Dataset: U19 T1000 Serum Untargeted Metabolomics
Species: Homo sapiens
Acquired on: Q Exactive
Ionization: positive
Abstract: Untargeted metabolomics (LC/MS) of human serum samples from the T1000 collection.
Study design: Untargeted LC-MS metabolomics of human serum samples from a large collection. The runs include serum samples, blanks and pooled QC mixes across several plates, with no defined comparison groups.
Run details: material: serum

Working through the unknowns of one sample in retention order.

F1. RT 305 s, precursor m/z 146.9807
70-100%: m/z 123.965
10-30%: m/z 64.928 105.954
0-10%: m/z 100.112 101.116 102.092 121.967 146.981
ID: Reads as inorganic or metal-containing ion. Confidence 0.80.

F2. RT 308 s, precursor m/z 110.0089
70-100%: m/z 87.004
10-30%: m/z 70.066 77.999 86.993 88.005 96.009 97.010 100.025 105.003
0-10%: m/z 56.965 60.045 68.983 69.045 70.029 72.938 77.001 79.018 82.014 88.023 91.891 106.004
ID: Probably not a sample metabolite as such: magnesium adduct ion, MgC3H4NO2+. Confidence 0.94.

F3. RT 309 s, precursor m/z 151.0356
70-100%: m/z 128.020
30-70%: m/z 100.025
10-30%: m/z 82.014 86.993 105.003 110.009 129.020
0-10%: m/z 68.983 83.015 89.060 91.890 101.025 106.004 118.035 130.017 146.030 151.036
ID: Probably not a sample metabolite as such: magnesium adduct ion, MgC5H7N2O2+. Confidence 0.79.

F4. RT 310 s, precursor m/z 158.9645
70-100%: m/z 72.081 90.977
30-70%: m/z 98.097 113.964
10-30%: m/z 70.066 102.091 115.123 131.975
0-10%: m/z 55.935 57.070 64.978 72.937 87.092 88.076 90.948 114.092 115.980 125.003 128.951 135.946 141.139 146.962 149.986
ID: Reads as inorganic or metal-containing ion. This scan alone may not settle the call. Confidence 0.78.

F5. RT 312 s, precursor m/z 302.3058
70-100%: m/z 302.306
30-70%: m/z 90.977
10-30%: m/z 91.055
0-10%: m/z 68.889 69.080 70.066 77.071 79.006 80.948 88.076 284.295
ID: Ion formula probably C18H40NO2+. This scan alone may not settle the call.

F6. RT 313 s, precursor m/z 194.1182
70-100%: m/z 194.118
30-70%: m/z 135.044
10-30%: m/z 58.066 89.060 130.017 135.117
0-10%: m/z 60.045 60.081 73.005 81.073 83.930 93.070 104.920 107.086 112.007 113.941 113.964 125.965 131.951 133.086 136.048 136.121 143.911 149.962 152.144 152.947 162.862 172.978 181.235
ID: Ion formula probably C11H16NO2+. Confidence 0.80.
Peak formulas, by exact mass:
- 58.066 = C3H8N+
- 60.045 = C2H6NO+
- 93.070 = C7H9+
- 107.086 = C8H11+
- 135.044 = C8H7O2+
- 135.117 = C10H15+
- 194.118 = C11H16NO2+ (precursor)
Structure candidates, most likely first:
- (3-carboxyphenyl)methyl-trimethylazanium, C[N+](C)(C)Cc1cccc(C(=O)O)c1 as [M]+ (0.30)
- (4-carboxyphenyl)methyl-trimethylazanium, C[N+](C)(C)Cc1ccc(C(=O)O)cc1 as [M]+ (0.17)
- 1,3-Benzodioxolylbutanamine, CCC(N)Cc1ccc2c(c1)OCO2 as [M+H]+ (0.07)
- not listed (0.46)

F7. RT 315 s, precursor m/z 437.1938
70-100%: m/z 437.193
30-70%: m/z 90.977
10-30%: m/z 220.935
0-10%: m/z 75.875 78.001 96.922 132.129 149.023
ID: Ion formula probably C24H30NaO6+. This scan alone may not settle the call.

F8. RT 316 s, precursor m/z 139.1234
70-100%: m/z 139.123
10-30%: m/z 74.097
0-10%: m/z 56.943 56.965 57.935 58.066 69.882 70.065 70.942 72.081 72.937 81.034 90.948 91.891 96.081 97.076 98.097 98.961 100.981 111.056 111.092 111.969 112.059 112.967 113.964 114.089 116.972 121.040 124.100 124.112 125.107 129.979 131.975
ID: Ion formula probably C8H15N2+. This scan alone may not settle the call. Confidence 0.82.
Peak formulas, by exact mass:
- 58.066 = C3H8N+
- 70.065 = C4H8N+
- 72.081 = C4H10N+
- 74.097 = C4H12N+
- 96.081 = C6H10N+
- 97.076 = C5H9N2+
- 98.097 = C6H12N+
- 111.092 = C6H11N2+
- 125.107 = C7H13N2+
- 139.123 = C8H15N2+ (precursor)

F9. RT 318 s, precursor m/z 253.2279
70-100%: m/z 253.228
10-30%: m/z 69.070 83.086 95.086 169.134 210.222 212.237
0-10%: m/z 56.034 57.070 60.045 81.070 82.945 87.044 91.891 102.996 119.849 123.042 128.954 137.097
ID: Ion formula probably C15H29N2O+. Confidence 0.74.
Peak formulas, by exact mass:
- 57.070 = C4H9+
- 60.045 = C2H6NO+
- 69.070 = C5H9+
- 81.070 = C6H9+
- 83.086 = C6H11+
- 95.086 = C7H11+
- 137.097 = C9H13O+
- 169.134 = C9H17N2O+
- 210.222 = C14H28N+
- 253.228 = C15H29N2O+ (precursor)

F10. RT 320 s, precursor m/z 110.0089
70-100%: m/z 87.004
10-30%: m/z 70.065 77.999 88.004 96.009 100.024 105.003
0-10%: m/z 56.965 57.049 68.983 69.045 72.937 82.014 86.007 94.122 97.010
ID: Probably not a sample metabolite as such: magnesium adduct ion, MgC3H4NO2+. Confidence 0.94.

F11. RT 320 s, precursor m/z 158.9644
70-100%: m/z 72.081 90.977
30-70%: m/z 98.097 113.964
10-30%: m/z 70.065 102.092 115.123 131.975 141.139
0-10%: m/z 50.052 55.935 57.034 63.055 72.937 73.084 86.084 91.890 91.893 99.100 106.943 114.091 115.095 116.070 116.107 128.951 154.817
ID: Reads as inorganic or metal-containing ion. This scan alone may not settle the call. Confidence 0.78.

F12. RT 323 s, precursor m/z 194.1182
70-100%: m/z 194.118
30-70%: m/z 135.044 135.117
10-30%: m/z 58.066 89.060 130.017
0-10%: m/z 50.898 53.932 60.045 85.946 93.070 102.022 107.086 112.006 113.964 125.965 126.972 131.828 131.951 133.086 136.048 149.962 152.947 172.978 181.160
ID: Ion formula probably C11H16NO2+. Confidence 0.80.
Peak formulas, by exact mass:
- 58.066 = C3H8N+
- 60.045 = C2H6NO+
- 107.086 = C8H11+
- 135.044 = C8H7O2+
- 135.117 = C10H15+
- 194.118 = C11H16NO2+ (precursor)
Structure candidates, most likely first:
- (3-carboxyphenyl)methyl-trimethylazanium, C[N+](C)(C)Cc1cccc(C(=O)O)c1 as [M]+ (0.30)
- (4-carboxyphenyl)methyl-trimethylazanium, C[N+](C)(C)Cc1ccc(C(=O)O)cc1 as [M]+ (0.17)
- 1,3-Benzodioxolylbutanamine, CCC(N)Cc1ccc2c(c1)OCO2 as [M+H]+ (0.07)
- not listed (0.46)

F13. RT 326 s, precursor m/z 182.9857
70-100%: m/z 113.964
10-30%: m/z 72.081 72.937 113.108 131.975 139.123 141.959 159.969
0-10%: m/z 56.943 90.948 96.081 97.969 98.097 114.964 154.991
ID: Reads as inorganic or metal-containing ion. Confidence 0.80.

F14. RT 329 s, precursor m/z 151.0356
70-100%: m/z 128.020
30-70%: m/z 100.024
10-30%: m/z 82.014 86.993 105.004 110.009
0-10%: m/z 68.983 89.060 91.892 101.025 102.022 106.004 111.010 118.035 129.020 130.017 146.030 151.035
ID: Probably not a sample metabolite as such: magnesium adduct ion, MgC5H7N2O2+. Confidence 0.79.

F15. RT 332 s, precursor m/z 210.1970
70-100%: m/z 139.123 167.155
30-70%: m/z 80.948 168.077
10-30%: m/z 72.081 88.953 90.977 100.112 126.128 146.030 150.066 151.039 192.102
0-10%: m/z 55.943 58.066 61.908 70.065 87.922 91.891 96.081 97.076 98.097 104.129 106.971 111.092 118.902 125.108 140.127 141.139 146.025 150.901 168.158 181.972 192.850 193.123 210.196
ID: Ion formula probably C12H24N3+. Confidence 0.58.
Peak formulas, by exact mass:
- 58.066 = C3H8N+
- 70.065 = C4H8N+
- 72.081 = C4H10N+
- 96.081 = C6H10N+
- 97.076 = C5H9N2+
- 98.097 = C6H12N+
- 100.112 = C6H14N+
- 111.092 = C6H11N2+
- 125.108 = C7H13N2+
- 126.128 = C8H16N+
- 139.123 = C8H15N2+
- 141.139 = C8H17N2+
- 167.155 = C10H19N2+
- 210.196 = C12H24N3+ (precursor)

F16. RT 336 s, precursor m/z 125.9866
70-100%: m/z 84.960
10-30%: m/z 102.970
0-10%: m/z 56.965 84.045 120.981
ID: Probably not a sample metabolite as such: calcium adduct ion, CaC3H4NO2+. Confidence 0.65.
